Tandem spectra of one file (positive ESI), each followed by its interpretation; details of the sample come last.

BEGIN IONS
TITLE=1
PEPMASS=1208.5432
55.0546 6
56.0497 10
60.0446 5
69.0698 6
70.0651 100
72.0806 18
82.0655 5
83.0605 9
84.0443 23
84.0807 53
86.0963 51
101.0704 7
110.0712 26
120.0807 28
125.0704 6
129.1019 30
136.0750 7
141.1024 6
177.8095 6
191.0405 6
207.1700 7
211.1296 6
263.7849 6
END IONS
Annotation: Low-mass fragments fit 141.1024 C7H13N2O+, 129.1019 C6H13N2O+, 120.0807 C8H10N+, 110.0712 C5H8N3+, 101.0704 C4H9N2O+, 86.0963 C5H12N+, 84.0807 C5H10N+, 84.0443 C4H6NO+, 83.0605 C4H7N2+, 82.0655 C5H8N+, 72.0806 C4H10N+, 70.0651 C4H8N+, 69.0698 C5H9+, 60.0446 C2H6NO+, 56.0497 C3H6N+, 55.0546 C4H7+. Formula: undetermined. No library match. Eluted at 305 s.

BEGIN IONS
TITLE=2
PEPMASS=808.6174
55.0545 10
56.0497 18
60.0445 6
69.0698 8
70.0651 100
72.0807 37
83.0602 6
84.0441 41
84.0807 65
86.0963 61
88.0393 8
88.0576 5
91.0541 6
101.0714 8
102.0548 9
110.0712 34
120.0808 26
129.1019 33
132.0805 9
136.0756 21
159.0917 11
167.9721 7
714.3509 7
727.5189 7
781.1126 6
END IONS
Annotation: Low-mass fragments fit 159.0917 C10H11N2+, 136.0756 C8H10NO+, 132.0805 C9H10N+, 129.1019 C6H13N2O+, 120.0808 C8H10N+, 110.0712 C5H8N3+, 102.0548 C4H8NO2+, 101.0714 C4H9N2O+, 91.0541 C7H7+, 88.0393 C3H6NO2+, 86.0963 C5H12N+, 84.0807 C5H10N+, 84.0441 C4H6NO+, 83.0602 C4H7N2+, 72.0807 C4H10N+, 70.0651 C4H8N+, 69.0698 C5H9+, 60.0445 C2H6NO+, 56.0497 C3H6N+, 55.0545 C4H7+. Formula: undetermined. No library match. Eluted at 305 s.

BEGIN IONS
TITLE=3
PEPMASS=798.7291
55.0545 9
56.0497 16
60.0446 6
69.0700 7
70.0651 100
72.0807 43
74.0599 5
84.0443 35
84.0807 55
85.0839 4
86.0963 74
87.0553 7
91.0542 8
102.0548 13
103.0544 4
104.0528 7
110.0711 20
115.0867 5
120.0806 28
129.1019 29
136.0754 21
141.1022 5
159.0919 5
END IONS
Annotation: Low-mass fragments fit 159.0919 C10H11N2+, 141.1022 C7H13N2O+, 136.0754 C8H10NO+, 129.1019 C6H13N2O+, 120.0806 C8H10N+, 115.0867 C5H11N2O+, 110.0711 C5H8N3+, 102.0548 C4H8NO2+, 91.0542 C7H7+, 87.0553 C3H7N2O+, 86.0963 C5H12N+, 84.0807 C5H10N+, 84.0443 C4H6NO+, 72.0807 C4H10N+, 70.0651 C4H8N+, 69.0700 C5H9+, 60.0446 C2H6NO+, 56.0497 C3H6N+, 55.0545 C4H7+. Formula: undetermined. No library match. Eluted at 305 s.

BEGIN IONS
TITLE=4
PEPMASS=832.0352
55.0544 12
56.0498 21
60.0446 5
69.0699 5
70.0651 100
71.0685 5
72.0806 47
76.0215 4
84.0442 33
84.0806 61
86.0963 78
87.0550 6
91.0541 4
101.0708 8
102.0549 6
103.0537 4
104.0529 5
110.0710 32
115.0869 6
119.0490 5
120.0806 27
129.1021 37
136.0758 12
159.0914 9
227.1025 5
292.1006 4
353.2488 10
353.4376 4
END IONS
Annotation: Low-mass fragments fit 159.0914 C10H11N2+, 136.0758 C8H10NO+, 129.1021 C6H13N2O+, 120.0806 C8H10N+, 115.0869 C5H11N2O+, 110.0710 C5H8N3+, 102.0549 C4H8NO2+, 101.0708 C4H9N2O+, 87.0550 C3H7N2O+, 86.0963 C5H12N+, 84.0806 C5H10N+, 84.0442 C4H6NO+, 72.0806 C4H10N+, 70.0651 C4H8N+, 56.0498 C3H6N+, 55.0544 C4H7+. Formula: undetermined. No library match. Eluted at 306 s.

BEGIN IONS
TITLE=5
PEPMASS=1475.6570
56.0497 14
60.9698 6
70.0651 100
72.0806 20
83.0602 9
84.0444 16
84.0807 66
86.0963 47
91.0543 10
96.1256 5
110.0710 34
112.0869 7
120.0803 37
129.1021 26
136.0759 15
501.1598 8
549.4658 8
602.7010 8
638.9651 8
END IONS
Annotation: Low-mass fragments fit 136.0759 C8H10NO+, 129.1021 C6H13N2O+, 120.0803 C8H10N+, 112.0869 C5H10N3+, 110.0710 C5H8N3+, 91.0543 C7H7+, 86.0963 C5H12N+, 84.0807 C5H10N+, 84.0444 C4H6NO+, 83.0602 C4H7N2+, 72.0806 C4H10N+, 70.0651 C4H8N+, 56.0497 C3H6N+. Formula: undetermined. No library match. Eluted at 306 s.

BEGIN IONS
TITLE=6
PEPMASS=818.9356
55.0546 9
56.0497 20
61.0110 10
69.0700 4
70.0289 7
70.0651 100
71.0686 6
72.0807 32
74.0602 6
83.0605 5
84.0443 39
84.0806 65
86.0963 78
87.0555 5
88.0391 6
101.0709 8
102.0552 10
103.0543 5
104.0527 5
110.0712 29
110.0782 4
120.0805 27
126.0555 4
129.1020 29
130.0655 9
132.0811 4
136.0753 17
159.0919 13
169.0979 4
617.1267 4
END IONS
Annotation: Low-mass fragments fit 159.0919 C10H11N2+, 136.0753 C8H10NO+, 130.0655 C9H8N+, 129.1020 C6H13N2O+, 120.0805 C8H10N+, 110.0712 C5H8N3+, 102.0552 C4H8NO2+, 101.0709 C4H9N2O+, 88.0391 C3H6NO2+, 87.0555 C3H7N2O+, 86.0963 C5H12N+, 84.0806 C5H10N+, 84.0443 C4H6NO+, 83.0605 C4H7N2+, 74.0602 C3H8NO+, 72.0807 C4H10N+, 70.0651 C4H8N+, 70.0289 C3H4NO+, 56.0497 C3H6N+, 55.0546 C4H7+. Formula: undetermined. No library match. Eluted at 306 s.

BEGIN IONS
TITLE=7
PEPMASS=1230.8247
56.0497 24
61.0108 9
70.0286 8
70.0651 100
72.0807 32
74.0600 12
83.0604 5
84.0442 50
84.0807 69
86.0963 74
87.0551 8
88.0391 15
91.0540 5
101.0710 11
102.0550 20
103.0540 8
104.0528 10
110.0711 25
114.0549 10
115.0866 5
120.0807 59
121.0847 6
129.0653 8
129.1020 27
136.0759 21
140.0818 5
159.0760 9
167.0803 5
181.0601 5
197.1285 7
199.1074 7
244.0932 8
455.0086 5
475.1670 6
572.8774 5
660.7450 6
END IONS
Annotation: Low-mass fragments fit 159.0760 C6H11N2O3+, 136.0759 C8H10NO+, 129.1020 C6H13N2O+, 129.0653 C5H9N2O2+, 120.0807 C8H10N+, 115.0866 C5H11N2O+, 114.0549 C5H8NO2+, 110.0711 C5H8N3+, 103.0540 C8H7+, 102.0550 C4H8NO2+, 101.0710 C4H9N2O+, 91.0540 C7H7+, 88.0391 C3H6NO2+, 87.0551 C3H7N2O+, 86.0963 C5H12N+, 84.0807 C5H10N+, 84.0442 C4H6NO+, 83.0604 C4H7N2+, 74.0600 C3H8NO+, 72.0807 C4H10N+, 70.0651 C4H8N+, 70.0286 C3H4NO+, 56.0497 C3H6N+. Formula: undetermined. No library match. Eluted at 308 s.

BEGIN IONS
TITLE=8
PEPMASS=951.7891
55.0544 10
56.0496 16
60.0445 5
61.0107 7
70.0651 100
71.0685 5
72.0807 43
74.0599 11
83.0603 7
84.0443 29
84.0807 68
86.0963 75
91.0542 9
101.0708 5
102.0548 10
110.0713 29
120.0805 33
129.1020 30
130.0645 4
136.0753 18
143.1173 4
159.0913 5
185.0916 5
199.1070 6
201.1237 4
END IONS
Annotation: Low-mass fragments fit 159.0913 C10H11N2+, 136.0753 C8H10NO+, 129.1020 C6H13N2O+, 120.0805 C8H10N+, 110.0713 C5H8N3+, 102.0548 C4H8NO2+, 91.0542 C7H7+, 86.0963 C5H12N+, 84.0807 C5H10N+, 84.0443 C4H6NO+, 83.0603 C4H7N2+, 74.0599 C3H8NO+, 72.0807 C4H10N+, 70.0651 C4H8N+, 56.0496 C3H6N+, 55.0544 C4H7+. Formula: undetermined. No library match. Eluted at 308 s.

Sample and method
Organism: Mus musculus
Acquired on: Q Exactive
Material: ileum
Extract: 70% methanol
Data set: BAAT knockout mouse metabolome
